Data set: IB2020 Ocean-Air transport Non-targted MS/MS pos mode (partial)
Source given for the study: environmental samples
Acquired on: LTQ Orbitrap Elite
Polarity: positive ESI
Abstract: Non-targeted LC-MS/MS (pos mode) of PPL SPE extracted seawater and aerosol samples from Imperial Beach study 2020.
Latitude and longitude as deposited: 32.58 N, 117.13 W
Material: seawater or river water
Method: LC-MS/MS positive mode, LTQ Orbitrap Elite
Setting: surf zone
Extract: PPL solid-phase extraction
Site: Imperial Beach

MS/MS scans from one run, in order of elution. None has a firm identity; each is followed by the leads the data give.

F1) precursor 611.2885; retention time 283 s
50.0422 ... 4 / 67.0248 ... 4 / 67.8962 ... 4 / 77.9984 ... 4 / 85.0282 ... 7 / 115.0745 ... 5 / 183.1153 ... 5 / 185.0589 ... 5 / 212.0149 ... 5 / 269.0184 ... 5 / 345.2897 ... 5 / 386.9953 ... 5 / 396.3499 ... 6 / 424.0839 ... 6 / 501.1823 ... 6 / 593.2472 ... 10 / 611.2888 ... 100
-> Composition C25H48NaO15+; not identified further. Another ion of the same compound would help confirm this.

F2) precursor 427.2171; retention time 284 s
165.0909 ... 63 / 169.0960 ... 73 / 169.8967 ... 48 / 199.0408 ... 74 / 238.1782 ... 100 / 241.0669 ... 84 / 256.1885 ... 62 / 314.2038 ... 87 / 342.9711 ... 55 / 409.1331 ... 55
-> Tentative composition C18H35O11+. A better scan would help confirm this.

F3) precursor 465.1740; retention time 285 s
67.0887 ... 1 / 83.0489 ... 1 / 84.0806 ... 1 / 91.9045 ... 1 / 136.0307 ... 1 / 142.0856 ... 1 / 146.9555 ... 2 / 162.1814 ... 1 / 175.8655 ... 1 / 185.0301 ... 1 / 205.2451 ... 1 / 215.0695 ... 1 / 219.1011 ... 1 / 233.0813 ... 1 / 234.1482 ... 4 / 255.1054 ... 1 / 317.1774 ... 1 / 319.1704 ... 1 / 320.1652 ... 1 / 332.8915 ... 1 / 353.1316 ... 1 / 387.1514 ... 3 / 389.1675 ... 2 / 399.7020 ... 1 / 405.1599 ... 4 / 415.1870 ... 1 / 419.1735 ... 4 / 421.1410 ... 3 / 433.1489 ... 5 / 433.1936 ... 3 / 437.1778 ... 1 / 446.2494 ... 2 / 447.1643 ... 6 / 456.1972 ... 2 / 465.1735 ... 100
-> Neutral losses: CO to 437.1778. Low-mass fragments fit 142.0856 C7H12NO2+, 84.0806 C5H10N+, 83.0489 C5H7O+. Commonly read as 84.0806 (lysine or pipecolate immonium), though other structures fit. Formula: undetermined. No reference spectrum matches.
